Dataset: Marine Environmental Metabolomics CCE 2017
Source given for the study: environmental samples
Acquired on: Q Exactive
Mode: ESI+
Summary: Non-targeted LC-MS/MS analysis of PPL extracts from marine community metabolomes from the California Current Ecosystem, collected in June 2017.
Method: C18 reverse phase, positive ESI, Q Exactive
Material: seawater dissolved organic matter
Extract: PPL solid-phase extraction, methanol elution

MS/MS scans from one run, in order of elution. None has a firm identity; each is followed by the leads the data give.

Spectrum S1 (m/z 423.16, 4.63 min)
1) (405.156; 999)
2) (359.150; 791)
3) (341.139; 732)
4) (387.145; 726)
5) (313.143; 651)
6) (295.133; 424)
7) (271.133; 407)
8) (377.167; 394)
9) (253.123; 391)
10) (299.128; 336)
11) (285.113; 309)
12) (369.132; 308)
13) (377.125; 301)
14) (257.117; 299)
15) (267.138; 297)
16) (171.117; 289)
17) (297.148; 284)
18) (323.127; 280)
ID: Fragments with one fitting formula: 171.117 C13H15+.

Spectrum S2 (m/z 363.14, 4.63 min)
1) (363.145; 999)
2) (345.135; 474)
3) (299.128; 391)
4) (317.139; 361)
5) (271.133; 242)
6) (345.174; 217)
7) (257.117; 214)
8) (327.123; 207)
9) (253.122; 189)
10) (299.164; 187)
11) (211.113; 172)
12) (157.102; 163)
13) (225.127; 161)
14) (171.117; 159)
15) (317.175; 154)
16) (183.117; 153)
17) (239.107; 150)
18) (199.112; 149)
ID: Fragments with one fitting formula: 171.117 C13H15+.

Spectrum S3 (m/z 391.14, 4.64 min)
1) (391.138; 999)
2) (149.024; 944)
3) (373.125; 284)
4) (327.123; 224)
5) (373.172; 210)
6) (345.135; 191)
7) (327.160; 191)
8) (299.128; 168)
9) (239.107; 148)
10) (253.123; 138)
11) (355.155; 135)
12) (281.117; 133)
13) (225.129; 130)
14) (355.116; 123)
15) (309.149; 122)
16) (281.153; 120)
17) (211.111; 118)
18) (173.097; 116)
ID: Not annotated.

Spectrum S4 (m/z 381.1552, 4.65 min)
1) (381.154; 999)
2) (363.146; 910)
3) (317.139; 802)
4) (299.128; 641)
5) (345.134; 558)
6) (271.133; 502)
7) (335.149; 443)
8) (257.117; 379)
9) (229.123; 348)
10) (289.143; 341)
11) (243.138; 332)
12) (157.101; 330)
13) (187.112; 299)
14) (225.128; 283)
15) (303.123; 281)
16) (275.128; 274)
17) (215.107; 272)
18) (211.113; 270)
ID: No confident match or formula.

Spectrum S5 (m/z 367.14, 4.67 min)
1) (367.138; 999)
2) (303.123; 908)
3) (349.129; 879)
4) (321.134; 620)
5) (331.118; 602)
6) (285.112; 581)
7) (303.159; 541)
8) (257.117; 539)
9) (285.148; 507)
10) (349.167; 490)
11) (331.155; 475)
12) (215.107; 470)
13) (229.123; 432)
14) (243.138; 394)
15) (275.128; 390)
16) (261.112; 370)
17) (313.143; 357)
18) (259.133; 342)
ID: Unknown.

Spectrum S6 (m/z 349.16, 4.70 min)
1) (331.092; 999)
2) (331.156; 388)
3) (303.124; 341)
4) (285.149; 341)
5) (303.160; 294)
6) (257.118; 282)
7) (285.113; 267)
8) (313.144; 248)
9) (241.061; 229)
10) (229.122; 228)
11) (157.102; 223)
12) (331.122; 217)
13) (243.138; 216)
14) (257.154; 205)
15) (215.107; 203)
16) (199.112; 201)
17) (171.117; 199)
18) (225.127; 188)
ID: Likely calcium adduct ion: CaC14H31NO4S+.

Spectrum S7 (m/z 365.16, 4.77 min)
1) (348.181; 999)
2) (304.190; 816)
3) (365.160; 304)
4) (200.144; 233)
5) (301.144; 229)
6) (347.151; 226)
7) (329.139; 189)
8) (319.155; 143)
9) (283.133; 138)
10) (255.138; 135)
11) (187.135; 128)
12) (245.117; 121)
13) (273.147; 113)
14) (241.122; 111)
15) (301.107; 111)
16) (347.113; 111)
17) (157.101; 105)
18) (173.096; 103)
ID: Unknown.

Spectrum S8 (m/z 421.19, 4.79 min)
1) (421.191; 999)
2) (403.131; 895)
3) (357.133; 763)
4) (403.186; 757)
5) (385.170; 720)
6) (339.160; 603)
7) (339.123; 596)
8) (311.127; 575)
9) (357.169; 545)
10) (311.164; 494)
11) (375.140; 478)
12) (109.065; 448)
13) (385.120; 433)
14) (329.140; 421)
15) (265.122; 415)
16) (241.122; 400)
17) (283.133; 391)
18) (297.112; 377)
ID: Likely metal adduct ion.

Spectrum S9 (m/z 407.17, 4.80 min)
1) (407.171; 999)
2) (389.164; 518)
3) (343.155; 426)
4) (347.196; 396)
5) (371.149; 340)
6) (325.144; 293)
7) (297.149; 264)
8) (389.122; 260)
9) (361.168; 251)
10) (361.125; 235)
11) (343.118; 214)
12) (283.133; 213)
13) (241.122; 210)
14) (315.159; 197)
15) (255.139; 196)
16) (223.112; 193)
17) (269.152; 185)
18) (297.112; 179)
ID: No confident match or formula.

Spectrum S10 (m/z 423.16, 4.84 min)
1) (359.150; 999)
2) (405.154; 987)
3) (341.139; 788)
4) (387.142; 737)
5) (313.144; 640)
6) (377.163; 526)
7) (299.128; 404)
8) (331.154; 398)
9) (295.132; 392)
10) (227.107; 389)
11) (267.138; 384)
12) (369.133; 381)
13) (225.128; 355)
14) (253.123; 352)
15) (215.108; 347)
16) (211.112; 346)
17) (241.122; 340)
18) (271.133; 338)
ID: Likely calcium adduct ion: CaC16H33NO7S+. A better scan would help confirm this.

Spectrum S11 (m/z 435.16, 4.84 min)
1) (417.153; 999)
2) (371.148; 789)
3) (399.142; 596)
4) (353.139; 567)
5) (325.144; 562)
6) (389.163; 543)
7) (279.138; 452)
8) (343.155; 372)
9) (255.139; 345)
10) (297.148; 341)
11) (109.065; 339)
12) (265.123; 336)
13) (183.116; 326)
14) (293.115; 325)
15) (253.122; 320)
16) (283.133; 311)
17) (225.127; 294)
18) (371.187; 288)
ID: Fragments with one fitting formula: 109.065 C7H9O+.

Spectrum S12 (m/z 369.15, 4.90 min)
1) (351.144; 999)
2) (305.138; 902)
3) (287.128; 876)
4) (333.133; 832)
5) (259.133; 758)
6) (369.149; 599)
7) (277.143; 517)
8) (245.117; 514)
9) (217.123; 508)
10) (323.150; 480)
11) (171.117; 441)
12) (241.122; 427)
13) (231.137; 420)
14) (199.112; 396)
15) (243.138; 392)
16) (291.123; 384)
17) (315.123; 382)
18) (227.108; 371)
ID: Fragments with one fitting formula: 171.117 C13H15+.

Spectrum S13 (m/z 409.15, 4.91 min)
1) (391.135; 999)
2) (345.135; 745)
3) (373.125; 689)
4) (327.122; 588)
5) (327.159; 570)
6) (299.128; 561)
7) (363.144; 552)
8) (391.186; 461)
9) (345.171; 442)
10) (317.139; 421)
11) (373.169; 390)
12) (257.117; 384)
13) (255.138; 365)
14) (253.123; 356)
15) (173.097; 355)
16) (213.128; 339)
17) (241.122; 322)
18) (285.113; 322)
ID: No confident match or formula.

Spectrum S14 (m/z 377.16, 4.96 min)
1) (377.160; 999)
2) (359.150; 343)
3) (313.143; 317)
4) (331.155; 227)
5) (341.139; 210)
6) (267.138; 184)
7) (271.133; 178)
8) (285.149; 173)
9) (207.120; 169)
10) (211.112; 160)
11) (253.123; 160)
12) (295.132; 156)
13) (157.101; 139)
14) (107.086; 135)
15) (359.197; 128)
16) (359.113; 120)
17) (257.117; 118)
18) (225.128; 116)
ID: Fragments with one fitting formula: 107.086 C8H11+.

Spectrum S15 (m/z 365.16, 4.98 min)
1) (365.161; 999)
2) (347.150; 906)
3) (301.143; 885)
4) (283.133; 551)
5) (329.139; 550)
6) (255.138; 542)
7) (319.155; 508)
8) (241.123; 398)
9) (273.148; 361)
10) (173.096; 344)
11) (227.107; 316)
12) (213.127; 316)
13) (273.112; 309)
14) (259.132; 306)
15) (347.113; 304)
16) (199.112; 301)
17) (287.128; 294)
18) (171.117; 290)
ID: Fragments with one fitting formula: 171.117 C13H15+.

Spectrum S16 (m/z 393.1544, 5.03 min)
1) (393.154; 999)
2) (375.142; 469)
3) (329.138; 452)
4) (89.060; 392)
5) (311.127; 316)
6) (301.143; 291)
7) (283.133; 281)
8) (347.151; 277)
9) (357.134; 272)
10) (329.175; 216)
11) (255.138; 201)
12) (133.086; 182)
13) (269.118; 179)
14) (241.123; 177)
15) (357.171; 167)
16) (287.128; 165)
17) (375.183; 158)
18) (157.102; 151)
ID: Fragments with one fitting formula: 133.086 C6H13O3+, 89.060 C4H9O2+. Often a marker: 133.086 (polyethylene glycol unit), 89.060 (polyethylene glycol unit); isomers are possible.

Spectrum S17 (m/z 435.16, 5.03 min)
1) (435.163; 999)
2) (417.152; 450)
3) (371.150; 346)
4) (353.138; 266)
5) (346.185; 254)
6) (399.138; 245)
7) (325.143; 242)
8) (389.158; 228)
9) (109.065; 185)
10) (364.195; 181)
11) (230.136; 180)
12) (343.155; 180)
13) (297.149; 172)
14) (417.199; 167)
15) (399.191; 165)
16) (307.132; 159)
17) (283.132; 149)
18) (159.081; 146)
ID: Likely calcium adduct ion: CaC17H33NO7S+.

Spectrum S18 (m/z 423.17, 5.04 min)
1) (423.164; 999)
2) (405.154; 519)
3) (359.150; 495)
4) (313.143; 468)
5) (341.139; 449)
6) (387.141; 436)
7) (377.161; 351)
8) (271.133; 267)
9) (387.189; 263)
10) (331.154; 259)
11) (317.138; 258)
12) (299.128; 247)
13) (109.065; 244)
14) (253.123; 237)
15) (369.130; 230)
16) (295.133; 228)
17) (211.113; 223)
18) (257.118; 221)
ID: Likely metal adduct ion.

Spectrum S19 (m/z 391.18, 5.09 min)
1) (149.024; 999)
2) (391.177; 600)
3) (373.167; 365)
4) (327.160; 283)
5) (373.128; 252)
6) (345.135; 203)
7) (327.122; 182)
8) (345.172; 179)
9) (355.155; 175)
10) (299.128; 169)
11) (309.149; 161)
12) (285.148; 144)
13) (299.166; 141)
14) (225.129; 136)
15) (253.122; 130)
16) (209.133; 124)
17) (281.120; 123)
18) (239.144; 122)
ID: Unassigned.

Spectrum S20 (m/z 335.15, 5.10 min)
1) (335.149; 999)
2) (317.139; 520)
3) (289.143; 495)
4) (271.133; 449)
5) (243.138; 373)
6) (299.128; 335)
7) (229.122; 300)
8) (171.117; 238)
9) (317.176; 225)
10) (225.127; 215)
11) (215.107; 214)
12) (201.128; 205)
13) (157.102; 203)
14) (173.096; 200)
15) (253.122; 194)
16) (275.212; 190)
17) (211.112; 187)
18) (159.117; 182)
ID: Fragments with one fitting formula: 171.117 C13H15+, 159.117 C12H15+.

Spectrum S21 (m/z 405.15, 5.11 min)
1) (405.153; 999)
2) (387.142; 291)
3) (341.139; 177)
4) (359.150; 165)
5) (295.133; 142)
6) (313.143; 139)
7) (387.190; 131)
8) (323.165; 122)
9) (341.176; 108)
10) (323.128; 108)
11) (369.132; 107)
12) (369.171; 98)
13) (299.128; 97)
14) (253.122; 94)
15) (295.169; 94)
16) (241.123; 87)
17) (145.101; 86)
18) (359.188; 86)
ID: Unknown.

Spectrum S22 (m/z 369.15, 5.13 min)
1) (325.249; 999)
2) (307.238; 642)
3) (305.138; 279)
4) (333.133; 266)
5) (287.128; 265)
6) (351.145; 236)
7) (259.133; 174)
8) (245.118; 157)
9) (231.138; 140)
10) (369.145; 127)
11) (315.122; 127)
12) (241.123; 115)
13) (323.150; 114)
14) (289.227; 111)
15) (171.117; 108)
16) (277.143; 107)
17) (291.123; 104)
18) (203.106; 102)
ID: Fragments with one fitting formula: 171.117 C13H15+.

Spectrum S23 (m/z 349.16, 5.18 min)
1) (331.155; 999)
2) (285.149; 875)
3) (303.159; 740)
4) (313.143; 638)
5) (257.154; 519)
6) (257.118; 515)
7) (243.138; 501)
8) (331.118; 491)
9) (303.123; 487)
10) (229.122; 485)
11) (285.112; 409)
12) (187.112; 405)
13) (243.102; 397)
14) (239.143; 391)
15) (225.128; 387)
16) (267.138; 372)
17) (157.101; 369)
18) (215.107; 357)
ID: No annotation.

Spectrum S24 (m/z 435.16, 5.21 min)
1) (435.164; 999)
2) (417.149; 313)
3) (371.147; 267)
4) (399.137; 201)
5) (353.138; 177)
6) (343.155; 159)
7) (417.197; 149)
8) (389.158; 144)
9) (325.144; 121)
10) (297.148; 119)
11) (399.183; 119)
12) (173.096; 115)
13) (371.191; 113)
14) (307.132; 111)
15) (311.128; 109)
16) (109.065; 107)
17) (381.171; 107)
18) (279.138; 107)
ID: Likely calcium adduct ion: CaC17H33NO7S+.

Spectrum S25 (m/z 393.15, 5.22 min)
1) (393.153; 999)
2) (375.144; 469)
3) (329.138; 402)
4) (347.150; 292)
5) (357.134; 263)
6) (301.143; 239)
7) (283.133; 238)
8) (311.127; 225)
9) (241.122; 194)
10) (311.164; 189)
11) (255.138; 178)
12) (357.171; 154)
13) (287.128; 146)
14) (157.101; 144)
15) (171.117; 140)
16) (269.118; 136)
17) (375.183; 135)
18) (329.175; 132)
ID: Likely calcium adduct ion: CaC15H31NO6S+.
